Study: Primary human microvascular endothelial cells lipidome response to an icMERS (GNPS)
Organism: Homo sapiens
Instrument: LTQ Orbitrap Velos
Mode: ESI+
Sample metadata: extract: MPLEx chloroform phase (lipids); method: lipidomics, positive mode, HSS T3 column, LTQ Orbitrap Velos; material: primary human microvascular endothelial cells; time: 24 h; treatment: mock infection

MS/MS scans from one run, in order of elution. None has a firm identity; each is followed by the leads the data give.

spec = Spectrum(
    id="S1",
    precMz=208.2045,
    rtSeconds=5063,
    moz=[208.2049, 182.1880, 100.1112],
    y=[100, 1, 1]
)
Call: Best ion formula, uncertain: C14H26N+. A better scan would help confirm this.

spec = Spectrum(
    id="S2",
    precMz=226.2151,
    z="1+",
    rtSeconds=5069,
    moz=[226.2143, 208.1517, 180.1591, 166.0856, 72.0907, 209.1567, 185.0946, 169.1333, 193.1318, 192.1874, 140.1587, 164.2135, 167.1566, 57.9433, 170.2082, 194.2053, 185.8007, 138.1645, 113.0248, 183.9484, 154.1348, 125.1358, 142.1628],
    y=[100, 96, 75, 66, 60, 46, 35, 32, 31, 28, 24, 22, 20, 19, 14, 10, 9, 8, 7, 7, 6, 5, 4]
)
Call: Best ion formula, uncertain: C14H28NO+. This ion alone may not settle the call. Much of the strong signal is not assigned to this ion.

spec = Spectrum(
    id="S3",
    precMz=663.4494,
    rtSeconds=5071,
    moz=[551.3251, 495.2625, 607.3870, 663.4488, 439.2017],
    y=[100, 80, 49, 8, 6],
    ion=["C34H48O4P+", "C30H40O4P+", "C38H56O4P+", "C42H64O4P+ (precursor)", "C26H32O4P+"]
)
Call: Likely Tris(2,4-di-tert-butylphenyl)phosphate, CC(C)(C)c1ccc(OP(=O)(Oc2ccc(C(C)(C)C)cc2C(C)(C)C)Oc2ccc(C(C)(C)C)cc2C(C)(C)C)c(C(C)(C)C)c1 or a close isomer (C42H63O4P, [M+H]+). Class: Organic phosphoric acids and derivatives.
Structure candidates for C42H63O4P [M+H]+, most likely first: Tris(2,4-di-tert-butylphenyl)phosphate, CC(C)(C)c1ccc(OP(=O)(Oc2ccc(C(C)(C)C)cc2C(C)(C)C)Oc2ccc(C(C)(C)C)cc2C(C)(C)C)c(C(C)(C)C)c1 0.43; tris(3,5-ditert-butylphenyl) phosphate, CC(C)(C)c1cc(OP(=O)(Oc2cc(C(C)(C)C)cc(C(C)(C)C)c2)Oc2cc(C(C)(C)C)cc(C(C)(C)C)c2)cc(C(C)(C)C)c1 0.04; other 0.53

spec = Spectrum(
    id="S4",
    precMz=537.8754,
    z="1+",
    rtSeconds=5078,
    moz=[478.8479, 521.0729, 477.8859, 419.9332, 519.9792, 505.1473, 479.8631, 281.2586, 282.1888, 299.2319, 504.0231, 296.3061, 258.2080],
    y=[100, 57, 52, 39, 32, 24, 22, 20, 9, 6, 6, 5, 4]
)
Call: Likely inorganic or metal-containing ion. A better scan would help confirm this.

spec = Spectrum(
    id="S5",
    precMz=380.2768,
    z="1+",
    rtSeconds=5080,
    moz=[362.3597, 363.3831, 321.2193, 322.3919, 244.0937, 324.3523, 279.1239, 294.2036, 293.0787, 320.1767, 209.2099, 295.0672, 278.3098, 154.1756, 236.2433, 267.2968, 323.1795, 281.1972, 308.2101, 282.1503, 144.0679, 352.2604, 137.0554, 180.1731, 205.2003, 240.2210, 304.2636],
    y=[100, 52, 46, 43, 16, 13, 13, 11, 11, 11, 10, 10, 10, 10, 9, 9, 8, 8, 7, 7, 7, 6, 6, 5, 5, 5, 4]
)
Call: Best ion formula, uncertain: C22H38NO4+. Much of the strong signal is not assigned to this ion.

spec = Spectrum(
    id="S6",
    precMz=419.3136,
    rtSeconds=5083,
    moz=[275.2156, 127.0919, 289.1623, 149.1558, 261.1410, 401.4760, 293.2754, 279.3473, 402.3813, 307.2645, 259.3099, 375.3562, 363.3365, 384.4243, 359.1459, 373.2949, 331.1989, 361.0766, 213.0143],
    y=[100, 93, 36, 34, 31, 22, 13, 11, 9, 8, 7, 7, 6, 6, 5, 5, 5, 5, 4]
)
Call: Best ion formula, uncertain: C26H43O4+. A better scan would help confirm this. Much of the strong signal is not assigned to this ion.

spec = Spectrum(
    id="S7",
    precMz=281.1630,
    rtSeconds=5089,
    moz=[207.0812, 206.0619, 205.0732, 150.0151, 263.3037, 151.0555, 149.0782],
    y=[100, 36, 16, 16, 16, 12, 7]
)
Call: Best ion formula, uncertain: C18H21N2O+. A better scan would help confirm this.

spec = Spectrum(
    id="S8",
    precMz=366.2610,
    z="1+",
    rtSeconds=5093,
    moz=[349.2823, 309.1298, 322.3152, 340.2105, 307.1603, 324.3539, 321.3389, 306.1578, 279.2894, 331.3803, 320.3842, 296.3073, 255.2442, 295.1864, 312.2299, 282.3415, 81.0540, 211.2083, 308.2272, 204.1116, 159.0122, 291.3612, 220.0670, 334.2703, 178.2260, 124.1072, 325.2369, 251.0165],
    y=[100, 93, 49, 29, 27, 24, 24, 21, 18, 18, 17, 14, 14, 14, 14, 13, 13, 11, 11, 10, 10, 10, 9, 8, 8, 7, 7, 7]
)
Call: Best ion formula, uncertain: C21H36NO4+. Much of the strong signal is not assigned to this ion.

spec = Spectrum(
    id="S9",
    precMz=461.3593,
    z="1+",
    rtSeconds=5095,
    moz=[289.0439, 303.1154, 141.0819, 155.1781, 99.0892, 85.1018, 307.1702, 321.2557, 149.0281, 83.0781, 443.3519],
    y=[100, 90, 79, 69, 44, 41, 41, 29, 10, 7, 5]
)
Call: Best ion formula, uncertain: C29H49O4+. This ion alone may not settle the call. Much of the strong signal is not assigned to this ion.

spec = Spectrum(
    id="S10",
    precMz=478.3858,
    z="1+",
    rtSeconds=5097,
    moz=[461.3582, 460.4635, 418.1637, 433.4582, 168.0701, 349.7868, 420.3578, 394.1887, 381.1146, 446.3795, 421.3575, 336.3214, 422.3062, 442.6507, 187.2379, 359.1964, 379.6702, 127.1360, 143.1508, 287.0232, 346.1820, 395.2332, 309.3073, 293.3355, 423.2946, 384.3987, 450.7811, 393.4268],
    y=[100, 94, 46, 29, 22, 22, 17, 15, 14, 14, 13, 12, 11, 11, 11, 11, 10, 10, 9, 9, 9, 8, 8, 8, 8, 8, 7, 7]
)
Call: Best ion formula, uncertain: C29H52NO4+. Much of the strong signal is not assigned to this ion.

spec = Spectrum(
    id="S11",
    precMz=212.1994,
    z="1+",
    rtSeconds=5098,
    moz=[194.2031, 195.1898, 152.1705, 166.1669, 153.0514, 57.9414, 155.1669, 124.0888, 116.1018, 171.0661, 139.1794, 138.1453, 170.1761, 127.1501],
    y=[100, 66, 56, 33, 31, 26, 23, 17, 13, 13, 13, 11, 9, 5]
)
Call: Ion C13H26NO+, likely [M+H]+ of C13H25NO; structure open. Much of the strong signal is not assigned to this ion.

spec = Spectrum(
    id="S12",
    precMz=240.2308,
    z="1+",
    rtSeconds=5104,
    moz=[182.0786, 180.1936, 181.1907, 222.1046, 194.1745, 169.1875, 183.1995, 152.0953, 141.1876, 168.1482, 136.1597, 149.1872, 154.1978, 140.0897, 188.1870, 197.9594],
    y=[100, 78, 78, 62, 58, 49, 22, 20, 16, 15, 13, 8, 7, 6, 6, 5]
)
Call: Best ion formula, uncertain: C15H30NO+. A better scan would help confirm this. Much of the strong signal is not assigned to this ion.

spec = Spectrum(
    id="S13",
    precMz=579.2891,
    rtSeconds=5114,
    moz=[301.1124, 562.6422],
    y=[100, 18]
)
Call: Best ion formula, uncertain: C32H44NaO8+. A better scan would help confirm this. Much of the strong signal is not assigned to this ion.

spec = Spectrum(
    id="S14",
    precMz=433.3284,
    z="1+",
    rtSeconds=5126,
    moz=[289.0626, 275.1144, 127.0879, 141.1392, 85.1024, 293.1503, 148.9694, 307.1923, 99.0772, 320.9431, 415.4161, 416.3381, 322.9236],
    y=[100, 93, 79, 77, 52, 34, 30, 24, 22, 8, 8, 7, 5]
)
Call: Best ion formula, uncertain: C27H45O4+. A better scan would help confirm this. Much of the strong signal is not assigned to this ion.

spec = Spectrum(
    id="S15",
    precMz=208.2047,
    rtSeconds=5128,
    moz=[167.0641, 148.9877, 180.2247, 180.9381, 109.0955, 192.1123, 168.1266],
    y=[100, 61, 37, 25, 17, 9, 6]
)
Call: Best ion formula, uncertain: C14H26N+. A better scan would help confirm this. Much of the strong signal is not assigned to this ion.

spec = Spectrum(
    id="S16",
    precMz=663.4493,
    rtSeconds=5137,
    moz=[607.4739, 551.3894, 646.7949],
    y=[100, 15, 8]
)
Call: Best ion formula, uncertain: C42H64O4P+. A better scan would help confirm this.

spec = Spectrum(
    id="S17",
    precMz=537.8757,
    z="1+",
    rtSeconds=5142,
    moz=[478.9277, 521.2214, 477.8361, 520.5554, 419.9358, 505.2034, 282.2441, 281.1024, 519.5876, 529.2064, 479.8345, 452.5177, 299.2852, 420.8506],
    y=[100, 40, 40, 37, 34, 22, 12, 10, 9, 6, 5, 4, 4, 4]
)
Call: Likely inorganic or metal-containing ion. A better scan would help confirm this.

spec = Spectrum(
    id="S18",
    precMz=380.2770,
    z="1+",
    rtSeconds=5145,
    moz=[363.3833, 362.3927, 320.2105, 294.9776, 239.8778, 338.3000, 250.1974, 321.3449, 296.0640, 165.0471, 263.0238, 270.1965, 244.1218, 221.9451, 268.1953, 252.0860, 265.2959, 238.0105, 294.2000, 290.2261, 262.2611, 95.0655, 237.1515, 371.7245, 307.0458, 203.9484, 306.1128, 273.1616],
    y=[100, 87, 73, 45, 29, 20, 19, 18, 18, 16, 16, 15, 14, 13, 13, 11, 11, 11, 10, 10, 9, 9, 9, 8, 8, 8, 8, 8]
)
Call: Best ion formula, uncertain: C22H38NO4+. A better scan would help confirm this. Much of the strong signal is not assigned to this ion.

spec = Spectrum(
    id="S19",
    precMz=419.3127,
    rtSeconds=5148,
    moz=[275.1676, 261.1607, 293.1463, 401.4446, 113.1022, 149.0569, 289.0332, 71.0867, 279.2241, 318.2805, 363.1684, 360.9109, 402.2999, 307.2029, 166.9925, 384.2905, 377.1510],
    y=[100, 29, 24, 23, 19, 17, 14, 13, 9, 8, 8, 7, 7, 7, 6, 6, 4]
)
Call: Best ion formula, uncertain: C26H43O4+. Much of the strong signal is not assigned to this ion.
